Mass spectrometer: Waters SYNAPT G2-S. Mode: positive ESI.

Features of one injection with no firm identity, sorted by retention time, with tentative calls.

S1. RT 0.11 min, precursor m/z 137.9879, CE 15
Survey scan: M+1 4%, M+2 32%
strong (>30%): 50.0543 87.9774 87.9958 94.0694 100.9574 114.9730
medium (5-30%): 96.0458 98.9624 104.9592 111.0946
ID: Likely inorganic or metal-containing ion. A better scan would help confirm this. Estimated probability 0.77.

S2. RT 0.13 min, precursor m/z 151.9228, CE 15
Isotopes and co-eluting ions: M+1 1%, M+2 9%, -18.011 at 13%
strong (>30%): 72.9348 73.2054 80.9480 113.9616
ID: Likely inorganic or metal-containing ion. A better scan would help confirm this. Estimated probability 0.78.

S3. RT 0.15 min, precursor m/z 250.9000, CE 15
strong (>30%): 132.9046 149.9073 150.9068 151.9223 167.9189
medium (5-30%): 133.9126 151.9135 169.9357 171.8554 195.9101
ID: Likely inorganic or metal-containing ion. A better scan would help confirm this. Estimated probability 0.78.

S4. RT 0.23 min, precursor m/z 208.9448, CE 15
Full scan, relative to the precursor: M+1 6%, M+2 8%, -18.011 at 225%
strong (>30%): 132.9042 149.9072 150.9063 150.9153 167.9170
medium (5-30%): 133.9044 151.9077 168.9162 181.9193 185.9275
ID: Likely inorganic or metal-containing ion. Estimated probability 0.80.

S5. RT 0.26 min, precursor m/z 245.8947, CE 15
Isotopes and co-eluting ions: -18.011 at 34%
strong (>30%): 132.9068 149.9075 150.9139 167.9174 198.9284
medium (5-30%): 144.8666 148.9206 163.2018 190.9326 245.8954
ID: Likely inorganic or metal-containing ion. A better scan would help confirm this. Estimated probability 0.78.

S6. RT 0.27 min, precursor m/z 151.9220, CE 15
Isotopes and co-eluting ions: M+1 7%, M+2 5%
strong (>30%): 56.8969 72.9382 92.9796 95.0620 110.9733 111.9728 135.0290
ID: Likely inorganic or metal-containing ion. A better scan would help confirm this. Estimated probability 0.77.

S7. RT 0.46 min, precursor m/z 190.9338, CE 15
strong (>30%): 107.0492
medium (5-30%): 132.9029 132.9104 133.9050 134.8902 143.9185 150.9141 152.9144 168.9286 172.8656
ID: Likely inorganic or metal-containing ion. A better scan would help confirm this. Estimated probability 0.77.

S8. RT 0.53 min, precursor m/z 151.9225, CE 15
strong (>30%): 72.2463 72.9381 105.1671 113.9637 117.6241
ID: Likely inorganic or metal-containing ion. A better scan would help confirm this. Estimated probability 0.77.

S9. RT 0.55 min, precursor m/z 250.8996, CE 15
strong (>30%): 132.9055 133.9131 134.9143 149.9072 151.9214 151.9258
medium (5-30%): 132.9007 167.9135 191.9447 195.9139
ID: Likely inorganic or metal-containing ion. A better scan would help confirm this. Estimated probability 0.78.

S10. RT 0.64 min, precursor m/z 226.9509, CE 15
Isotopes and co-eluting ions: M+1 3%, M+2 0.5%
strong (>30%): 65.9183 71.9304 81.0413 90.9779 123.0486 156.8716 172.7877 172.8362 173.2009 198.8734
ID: Reads as salt cluster ion (C3HO4F3Na3+). A better scan would help confirm this. Estimated probability 0.95.

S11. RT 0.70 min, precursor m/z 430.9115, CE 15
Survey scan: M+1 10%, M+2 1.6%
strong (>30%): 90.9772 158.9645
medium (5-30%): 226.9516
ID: Reads as salt cluster ion (C6H6O12Na7+). Estimated probability 0.84.

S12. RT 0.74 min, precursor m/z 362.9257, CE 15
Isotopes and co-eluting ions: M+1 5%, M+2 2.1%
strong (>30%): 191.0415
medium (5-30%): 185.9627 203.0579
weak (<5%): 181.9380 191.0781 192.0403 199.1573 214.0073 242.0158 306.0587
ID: Reads as salt cluster ion (C5H5O10Na6+). A better scan would help confirm this. Estimated probability 0.92.

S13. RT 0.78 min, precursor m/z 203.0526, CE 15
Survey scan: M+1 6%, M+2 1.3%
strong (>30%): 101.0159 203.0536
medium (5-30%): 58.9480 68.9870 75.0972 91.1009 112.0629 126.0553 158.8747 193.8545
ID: Tentative composition C6H12NaO6+. May be an in-source fragment. Much of the strong signal is not assigned to this ion.

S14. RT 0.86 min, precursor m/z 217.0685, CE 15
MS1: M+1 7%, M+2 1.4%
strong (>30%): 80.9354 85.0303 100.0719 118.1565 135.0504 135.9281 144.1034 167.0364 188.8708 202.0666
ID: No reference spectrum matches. Formula: undetermined.

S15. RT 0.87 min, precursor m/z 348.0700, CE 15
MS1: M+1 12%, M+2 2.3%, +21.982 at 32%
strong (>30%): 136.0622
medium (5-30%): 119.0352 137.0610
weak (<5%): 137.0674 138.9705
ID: [M+H]+ of C10H14N5O7P, probably adenosine 5'-monophosphate, Nc1ncnc2c1ncn2C1OC(COP(=O)(O)O)C(O)C1O. Likely class: Purine nucleotides. Estimated probability 0.78.
Structure candidates for C10H14N5O7P [M+H]+, most likely first: adenosine 5'-monophosphate, Nc1ncnc2c1ncn2C1OC(COP(=O)(O)O)C(O)C1O 0.78; 2'-Adenylic acid, Nc1ncnc2c1ncn2C1OC(CO)C(O)C1OP(=O)(O)O 0.05; 3'-AMP, Nc1ncnc2c1ncn2C1OC(CO)C(OP(=O)(O)O)C1O 0.04; 7-(5-O-phosphono-ribofuranosyl)-7H-purin-2-amine, N=c1nc2ncn(C3OC(COP(=O)(O)O)C(O)C3O)c2c[nH]1 0.03; something else 0.10

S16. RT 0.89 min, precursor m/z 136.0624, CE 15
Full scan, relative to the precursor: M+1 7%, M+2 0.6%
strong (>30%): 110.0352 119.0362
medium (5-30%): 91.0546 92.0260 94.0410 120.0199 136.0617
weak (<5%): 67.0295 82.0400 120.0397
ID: The ion is C5H6N5+. Likely class: Imidazopyrimidines. A better scan would help confirm this. Estimated probability 0.98.
Fragment ions: 136.0617: C5H6N5+ precursor; 119.0362: C5H3N4+ loss of NH3; 94.0410: C4H4N3+ loss of CH2N2

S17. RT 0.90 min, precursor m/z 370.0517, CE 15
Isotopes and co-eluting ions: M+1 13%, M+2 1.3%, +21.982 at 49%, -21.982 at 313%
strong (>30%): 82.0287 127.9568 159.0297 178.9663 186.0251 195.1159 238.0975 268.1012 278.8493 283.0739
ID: The ion is C10H14N5NaO7P+. This ion alone may not settle the call.

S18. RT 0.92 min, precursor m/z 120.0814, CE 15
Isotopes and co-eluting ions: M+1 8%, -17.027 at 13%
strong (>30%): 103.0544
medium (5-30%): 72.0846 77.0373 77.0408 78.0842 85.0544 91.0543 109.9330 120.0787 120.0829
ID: The ion is C8H10N+. A better scan would help confirm this. Estimated probability 0.96.
Fragment ions: 103.0544: C8H7+ loss of NH3; 91.0543: C7H7+ loss of CH3N

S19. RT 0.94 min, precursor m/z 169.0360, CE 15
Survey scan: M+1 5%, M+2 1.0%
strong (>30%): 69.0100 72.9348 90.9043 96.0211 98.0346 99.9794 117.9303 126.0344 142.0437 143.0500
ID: [M+H]+ of C5H4N4O3; a weak lead is Uric acid, O=c1[nH]c(=O)c2[nH]c(O)nc2[nH]1 or something close to it. Much of the strong signal is not assigned to this ion.

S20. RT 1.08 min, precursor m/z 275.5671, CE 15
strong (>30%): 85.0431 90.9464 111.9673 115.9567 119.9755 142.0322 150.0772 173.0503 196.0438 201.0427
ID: Likely multiply charged ion. This ion alone may not settle the call. Estimated probability 0.90.

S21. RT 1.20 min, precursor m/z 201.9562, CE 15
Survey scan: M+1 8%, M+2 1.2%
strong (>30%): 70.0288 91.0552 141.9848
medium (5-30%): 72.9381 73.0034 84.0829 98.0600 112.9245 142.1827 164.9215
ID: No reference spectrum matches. Formula: undetermined.

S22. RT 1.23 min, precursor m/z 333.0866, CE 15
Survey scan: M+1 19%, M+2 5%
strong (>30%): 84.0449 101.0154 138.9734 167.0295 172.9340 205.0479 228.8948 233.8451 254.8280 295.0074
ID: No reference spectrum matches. Formula: undetermined.

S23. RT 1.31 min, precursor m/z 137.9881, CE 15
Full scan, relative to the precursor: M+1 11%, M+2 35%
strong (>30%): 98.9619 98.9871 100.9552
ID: Likely inorganic or metal-containing ion. A better scan would help confirm this. Estimated probability 0.75.

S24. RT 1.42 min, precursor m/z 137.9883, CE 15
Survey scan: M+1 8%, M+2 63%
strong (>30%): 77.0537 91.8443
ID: Likely inorganic or metal-containing ion. A better scan would help confirm this. Estimated probability 0.73.

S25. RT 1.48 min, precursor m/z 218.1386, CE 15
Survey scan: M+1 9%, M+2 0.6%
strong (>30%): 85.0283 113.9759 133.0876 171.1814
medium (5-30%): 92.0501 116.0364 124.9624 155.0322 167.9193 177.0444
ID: The ion is C10H20NO4+. Much of the strong signal is not assigned to this ion.

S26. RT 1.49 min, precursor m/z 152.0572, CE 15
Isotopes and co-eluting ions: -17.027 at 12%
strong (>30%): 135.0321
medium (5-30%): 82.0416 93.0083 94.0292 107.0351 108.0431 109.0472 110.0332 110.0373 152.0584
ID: The ion is C5H6N5O+. A better scan would help confirm this.

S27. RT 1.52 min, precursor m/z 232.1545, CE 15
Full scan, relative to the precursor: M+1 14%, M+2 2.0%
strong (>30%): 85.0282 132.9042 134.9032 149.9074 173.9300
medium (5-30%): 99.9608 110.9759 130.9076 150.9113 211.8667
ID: Tentative composition C11H22NO4+. A better scan would help confirm this. Much of the strong signal is not assigned to this ion.

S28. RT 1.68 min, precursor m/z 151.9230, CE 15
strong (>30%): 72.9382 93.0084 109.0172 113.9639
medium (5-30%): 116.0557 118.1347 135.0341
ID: Likely inorganic or metal-containing ion. A better scan would help confirm this. Estimated probability 0.78. The spectrum may be mixed.

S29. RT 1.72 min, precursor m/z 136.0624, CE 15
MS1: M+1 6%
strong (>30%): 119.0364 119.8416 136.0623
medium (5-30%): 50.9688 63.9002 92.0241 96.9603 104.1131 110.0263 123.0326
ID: The ion is C5H6N5+. A better scan would help confirm this.

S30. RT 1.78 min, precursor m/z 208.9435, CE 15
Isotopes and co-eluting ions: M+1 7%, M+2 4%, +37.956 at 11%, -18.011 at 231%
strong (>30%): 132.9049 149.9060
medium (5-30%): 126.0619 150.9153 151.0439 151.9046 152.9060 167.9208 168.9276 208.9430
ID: Likely inorganic or metal-containing ion. Estimated probability 0.80.

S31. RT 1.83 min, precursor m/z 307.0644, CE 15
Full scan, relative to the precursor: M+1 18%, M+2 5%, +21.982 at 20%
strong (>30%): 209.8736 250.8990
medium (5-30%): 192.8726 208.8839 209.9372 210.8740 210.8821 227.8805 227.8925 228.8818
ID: Likely inorganic or metal-containing ion. A better scan would help confirm this. Estimated probability 0.78.

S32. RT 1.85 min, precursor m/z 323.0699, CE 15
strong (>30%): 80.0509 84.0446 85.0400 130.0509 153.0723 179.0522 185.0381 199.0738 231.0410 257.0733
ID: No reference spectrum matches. Formula: undetermined.

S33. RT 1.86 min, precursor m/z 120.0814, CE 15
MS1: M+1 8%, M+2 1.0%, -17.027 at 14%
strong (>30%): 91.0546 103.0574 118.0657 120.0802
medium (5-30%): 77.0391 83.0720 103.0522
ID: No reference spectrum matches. Formula: undetermined.

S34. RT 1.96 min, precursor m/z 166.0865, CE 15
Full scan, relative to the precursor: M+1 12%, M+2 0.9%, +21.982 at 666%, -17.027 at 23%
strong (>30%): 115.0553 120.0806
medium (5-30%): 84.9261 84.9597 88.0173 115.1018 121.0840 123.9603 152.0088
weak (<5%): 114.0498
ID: The ion is C9H12NO2+. A better scan would help confirm this.
